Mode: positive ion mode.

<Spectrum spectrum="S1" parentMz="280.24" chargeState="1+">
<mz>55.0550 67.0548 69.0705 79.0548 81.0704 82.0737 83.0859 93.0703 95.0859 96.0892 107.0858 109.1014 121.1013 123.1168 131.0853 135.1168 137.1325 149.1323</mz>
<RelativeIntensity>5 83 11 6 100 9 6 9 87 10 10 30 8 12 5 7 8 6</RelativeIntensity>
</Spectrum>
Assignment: Low-mass fragments fit 149.1323 C11H17+, 137.1325 C10H17+, 123.1168 C9H15+, 109.1014 C8H13+, 107.0858 C8H11+, 95.0859 C7H11+, 93.0703 C7H9+, 83.0859 C6H11+, 81.0704 C6H9+, 79.0548 C6H7+, 69.0705 C5H9+, 67.0548 C5H7+, 55.0550 C4H7+. RT 5.7 min.

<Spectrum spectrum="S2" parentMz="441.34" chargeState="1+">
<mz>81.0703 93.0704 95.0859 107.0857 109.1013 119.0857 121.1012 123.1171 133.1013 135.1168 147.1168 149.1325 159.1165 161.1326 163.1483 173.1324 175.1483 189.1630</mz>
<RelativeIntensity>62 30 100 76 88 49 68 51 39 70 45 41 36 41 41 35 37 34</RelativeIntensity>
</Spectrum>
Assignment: Low-mass fragments fit 173.1324 C13H17+, 163.1483 C12H19+, 161.1326 C12H17+, 159.1165 C12H15+, 149.1325 C11H17+, 147.1168 C11H15+, 123.1171 C9H15+, 119.0857 C9H11+, 109.1013 C8H13+, 107.0857 C8H11+, 95.0859 C7H11+, 93.0704 C7H9+, 81.0703 C6H9+. RT 5.6 min.

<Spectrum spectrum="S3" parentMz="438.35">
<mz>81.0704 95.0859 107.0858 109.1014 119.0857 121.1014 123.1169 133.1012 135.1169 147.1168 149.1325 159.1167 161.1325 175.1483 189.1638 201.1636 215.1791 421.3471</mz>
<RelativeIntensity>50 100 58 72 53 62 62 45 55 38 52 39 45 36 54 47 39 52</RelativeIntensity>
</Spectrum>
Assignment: Low-mass fragments fit 161.1325 C12H17+, 159.1167 C12H15+, 149.1325 C11H17+, 147.1168 C11H15+, 123.1169 C9H15+, 119.0857 C9H11+, 109.1014 C8H13+, 107.0858 C8H11+, 95.0859 C7H11+, 81.0704 C6H9+. RT 5.6 min.

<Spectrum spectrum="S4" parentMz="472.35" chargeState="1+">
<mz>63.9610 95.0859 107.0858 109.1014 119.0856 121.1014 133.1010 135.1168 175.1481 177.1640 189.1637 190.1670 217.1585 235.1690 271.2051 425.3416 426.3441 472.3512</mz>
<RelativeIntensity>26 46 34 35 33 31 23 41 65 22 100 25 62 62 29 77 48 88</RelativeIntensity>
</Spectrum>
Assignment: Likely formula C30H46O4 ([M+H]+, ion C30H47O4+). What was isolated is the M+1 isotope of that ion. Confidence 0.70. RT 5.7 min.

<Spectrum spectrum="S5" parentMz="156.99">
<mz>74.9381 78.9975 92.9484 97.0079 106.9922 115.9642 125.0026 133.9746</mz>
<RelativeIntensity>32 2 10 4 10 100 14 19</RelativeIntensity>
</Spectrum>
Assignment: Reads as inorganic or metal-containing ion. A better scan would help confirm this. Confidence 0.55. RT 5.6 min.

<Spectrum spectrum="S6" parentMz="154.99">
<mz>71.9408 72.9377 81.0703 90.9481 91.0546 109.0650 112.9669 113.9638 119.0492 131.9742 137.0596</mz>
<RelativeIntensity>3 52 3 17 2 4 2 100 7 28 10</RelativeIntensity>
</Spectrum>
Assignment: Reads as inorganic or metal-containing ion. Confidence 0.80. RT 5.7 min.

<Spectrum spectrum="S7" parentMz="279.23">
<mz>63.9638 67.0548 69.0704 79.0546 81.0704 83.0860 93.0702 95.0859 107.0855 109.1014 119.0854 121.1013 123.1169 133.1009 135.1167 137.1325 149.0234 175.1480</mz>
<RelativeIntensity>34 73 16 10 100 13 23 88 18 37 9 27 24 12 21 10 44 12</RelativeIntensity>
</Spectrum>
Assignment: Low-mass fragments fit 137.1325 C10H17+, 123.1169 C9H15+, 119.0854 C9H11+, 107.0855 C8H11+, 83.0860 C6H11+, 79.0546 C6H7+, 69.0704 C5H9+, 67.0548 C5H7+. RT 5.6 min.

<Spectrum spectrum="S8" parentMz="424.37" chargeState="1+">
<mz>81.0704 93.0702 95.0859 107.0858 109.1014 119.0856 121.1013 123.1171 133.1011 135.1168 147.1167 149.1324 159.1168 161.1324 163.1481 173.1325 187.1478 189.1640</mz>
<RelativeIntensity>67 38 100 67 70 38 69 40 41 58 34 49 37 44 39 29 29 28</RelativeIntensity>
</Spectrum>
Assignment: Low-mass fragments fit 173.1325 C13H17+, 163.1481 C12H19+, 161.1324 C12H17+, 159.1168 C12H15+, 149.1324 C11H17+, 147.1167 C11H15+, 123.1171 C9H15+, 119.0856 C9H11+, 109.1014 C8H13+, 107.0858 C8H11+, 95.0859 C7H11+, 93.0702 C7H9+, 81.0704 C6H9+. RT 5.7 min.

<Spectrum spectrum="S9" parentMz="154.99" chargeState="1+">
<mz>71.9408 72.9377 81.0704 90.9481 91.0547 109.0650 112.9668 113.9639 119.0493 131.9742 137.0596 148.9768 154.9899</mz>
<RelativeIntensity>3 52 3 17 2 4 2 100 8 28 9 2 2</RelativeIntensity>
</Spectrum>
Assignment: Reads as inorganic or metal-containing ion. Confidence 0.80. RT 5.6 min.

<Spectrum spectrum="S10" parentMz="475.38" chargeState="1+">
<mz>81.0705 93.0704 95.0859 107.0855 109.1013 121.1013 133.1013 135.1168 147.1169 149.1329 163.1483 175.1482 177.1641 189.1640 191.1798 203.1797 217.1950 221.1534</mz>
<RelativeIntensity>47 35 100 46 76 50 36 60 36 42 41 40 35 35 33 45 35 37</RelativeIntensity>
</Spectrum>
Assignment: Low-mass fragments fit 163.1483 C12H19+, 149.1329 C11H17+, 147.1169 C11H15+, 109.1013 C8H13+, 107.0855 C8H11+, 95.0859 C7H11+, 93.0704 C7H9+, 81.0705 C6H9+. RT 5.7 min.

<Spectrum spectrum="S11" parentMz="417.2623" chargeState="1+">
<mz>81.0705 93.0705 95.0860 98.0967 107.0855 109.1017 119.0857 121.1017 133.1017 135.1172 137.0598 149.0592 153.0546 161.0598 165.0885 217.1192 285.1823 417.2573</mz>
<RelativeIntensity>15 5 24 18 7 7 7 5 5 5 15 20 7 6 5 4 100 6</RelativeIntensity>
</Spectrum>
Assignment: Low-mass fragments fit 153.0546 C8H9O3+, 119.0857 C9H11+, 109.1017 C8H13+, 107.0855 C8H11+, 98.0967 C6H12N+, 95.0860 C7H11+, 81.0705 C6H9+. RT 5.6 min.

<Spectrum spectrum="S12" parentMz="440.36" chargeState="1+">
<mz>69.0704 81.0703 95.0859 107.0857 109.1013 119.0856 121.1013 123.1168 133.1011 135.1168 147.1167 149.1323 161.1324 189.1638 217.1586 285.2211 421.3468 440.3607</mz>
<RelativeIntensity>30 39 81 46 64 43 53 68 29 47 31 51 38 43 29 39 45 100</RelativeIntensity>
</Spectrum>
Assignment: Low-mass fragments fit 161.1324 C12H17+, 149.1323 C11H17+, 147.1167 C11H15+, 123.1168 C9H15+, 119.0856 C9H11+, 109.1013 C8H13+, 107.0857 C8H11+, 95.0859 C7H11+, 81.0703 C6H9+, 69.0704 C5H9+. RT 5.6 min.

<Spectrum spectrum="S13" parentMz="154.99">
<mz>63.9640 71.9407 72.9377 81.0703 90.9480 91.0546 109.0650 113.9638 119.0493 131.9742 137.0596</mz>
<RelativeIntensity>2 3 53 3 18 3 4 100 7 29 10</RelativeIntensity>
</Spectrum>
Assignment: Reads as inorganic or metal-containing ion. Confidence 0.80. RT 5.7 min.

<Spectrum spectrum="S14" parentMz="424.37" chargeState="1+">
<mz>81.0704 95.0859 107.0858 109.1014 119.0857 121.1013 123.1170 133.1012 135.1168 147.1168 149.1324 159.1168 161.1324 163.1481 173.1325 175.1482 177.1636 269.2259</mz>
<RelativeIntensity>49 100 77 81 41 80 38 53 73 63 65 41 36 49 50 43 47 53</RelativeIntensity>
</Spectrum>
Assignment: Low-mass fragments fit 173.1325 C13H17+, 163.1481 C12H19+, 161.1324 C12H17+, 159.1168 C12H15+, 149.1324 C11H17+, 147.1168 C11H15+, 123.1170 C9H15+, 119.0857 C9H11+, 109.1014 C8H13+, 107.0858 C8H11+, 95.0859 C7H11+, 81.0704 C6H9+. RT 5.7 min.

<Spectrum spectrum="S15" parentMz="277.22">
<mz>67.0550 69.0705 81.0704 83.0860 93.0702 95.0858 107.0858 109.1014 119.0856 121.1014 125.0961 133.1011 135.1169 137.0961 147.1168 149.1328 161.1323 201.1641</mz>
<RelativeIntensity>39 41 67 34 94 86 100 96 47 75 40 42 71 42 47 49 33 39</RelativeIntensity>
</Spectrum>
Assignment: Low-mass fragments fit 69.0705 C5H9+, 67.0550 C5H7+. RT 5.8 min.

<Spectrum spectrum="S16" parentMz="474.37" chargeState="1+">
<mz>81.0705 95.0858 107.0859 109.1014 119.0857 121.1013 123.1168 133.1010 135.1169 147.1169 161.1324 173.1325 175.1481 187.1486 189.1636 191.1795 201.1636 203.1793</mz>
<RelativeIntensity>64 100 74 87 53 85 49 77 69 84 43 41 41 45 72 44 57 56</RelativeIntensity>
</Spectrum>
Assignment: Low-mass fragments fit 173.1325 C13H17+, 161.1324 C12H17+, 147.1169 C11H15+, 123.1168 C9H15+, 119.0857 C9H11+, 109.1014 C8H13+, 107.0859 C8H11+, 95.0858 C7H11+, 81.0705 C6H9+. RT 5.7 min.

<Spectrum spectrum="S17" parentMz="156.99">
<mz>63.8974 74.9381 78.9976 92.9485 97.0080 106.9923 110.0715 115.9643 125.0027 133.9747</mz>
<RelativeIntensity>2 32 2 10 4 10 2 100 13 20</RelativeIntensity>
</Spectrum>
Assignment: Reads as inorganic or metal-containing ion. A better scan would help confirm this. Confidence 0.65. RT 5.6 min.

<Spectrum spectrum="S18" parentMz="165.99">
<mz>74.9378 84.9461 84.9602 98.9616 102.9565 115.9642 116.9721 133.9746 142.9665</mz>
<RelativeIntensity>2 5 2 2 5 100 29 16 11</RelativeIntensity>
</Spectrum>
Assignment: Reads as inorganic or metal-containing ion. Confidence 0.80. RT 5.8 min.

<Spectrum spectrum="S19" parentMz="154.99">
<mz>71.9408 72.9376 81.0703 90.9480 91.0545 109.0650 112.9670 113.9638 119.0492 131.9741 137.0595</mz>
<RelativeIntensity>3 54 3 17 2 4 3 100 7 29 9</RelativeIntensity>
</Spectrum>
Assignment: Reads as inorganic or metal-containing ion. Confidence 0.80. RT 5.8 min.

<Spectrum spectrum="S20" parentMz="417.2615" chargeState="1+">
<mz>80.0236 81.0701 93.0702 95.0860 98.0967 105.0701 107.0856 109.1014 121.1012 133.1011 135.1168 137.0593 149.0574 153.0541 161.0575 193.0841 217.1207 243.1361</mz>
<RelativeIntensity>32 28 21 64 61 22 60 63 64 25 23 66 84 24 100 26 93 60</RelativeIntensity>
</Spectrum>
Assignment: Low-mass fragments fit 109.1014 C8H13+, 107.0856 C8H11+, 105.0701 C8H9+, 98.0967 C6H12N+, 95.0860 C7H11+, 93.0702 C7H9+, 81.0701 C6H9+. RT 5.7 min.

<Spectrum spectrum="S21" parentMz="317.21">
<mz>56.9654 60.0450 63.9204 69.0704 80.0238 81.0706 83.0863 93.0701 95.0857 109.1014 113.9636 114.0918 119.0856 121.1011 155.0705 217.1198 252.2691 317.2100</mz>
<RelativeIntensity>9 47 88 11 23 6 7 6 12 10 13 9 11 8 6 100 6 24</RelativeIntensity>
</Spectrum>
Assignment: Low-mass fragments fit 155.0705 C8H11O3+, 119.0856 C9H11+, 114.0918 C6H12NO+, 109.1014 C8H13+, 95.0857 C7H11+, 93.0701 C7H9+, 83.0863 C6H11+, 81.0706 C6H9+, 80.0238 C3H2N3+, 69.0704 C5H9+, 60.0450 C2H6NO+. RT 5.7 min.

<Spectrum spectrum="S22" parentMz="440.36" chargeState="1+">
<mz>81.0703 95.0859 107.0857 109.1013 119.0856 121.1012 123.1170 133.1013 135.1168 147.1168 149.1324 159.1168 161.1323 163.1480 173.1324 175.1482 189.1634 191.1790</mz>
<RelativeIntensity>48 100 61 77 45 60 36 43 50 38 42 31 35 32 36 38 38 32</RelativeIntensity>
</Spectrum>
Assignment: Low-mass fragments fit 173.1324 C13H17+, 163.1480 C12H19+, 161.1323 C12H17+, 159.1168 C12H15+, 149.1324 C11H17+, 147.1168 C11H15+, 123.1170 C9H15+, 119.0856 C9H11+, 109.1013 C8H13+, 107.0857 C8H11+, 95.0859 C7H11+, 81.0703 C6H9+. RT 5.6 min.

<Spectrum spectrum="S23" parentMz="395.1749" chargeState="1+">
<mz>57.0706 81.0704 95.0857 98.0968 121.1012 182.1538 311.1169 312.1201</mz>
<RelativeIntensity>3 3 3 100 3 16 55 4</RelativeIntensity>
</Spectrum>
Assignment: Low-mass fragments fit 98.0968 C6H12N+. RT 5.6 min.

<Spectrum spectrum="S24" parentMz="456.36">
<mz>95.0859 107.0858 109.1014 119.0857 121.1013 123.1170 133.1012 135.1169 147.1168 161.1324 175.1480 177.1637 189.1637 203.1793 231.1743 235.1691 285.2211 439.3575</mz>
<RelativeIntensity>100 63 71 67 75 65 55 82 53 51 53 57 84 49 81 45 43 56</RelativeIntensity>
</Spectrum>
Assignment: Low-mass fragments fit 161.1324 C12H17+, 147.1168 C11H15+, 123.1170 C9H15+, 119.0857 C9H11+, 109.1014 C8H13+, 107.0858 C8H11+, 95.0859 C7H11+. RT 5.6 min.

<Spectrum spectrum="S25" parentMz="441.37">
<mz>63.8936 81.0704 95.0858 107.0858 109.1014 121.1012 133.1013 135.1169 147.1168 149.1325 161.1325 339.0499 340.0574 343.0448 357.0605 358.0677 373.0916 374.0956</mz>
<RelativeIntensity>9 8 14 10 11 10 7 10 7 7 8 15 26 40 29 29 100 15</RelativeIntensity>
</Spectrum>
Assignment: Low-mass fragments fit 161.1325 C12H17+, 149.1325 C11H17+, 147.1168 C11H15+, 109.1014 C8H13+, 107.0858 C8H11+, 95.0858 C7H11+, 81.0704 C6H9+. RT 5.7 min.

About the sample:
Sample origin: Euphorbiaceae
MS platform: Q-Exactive Plus
Study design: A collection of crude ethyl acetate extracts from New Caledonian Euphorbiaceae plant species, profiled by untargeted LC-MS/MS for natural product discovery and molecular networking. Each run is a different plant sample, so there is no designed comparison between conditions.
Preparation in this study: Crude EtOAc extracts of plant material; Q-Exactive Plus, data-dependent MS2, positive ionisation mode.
Run details: method: Q-Exactive Plus, ddMS2, positive mode; material: plant crude extract; setting: New Caledonia; extract: ethyl acetate
Data set: New Caledonian Euphorbiaceae part1
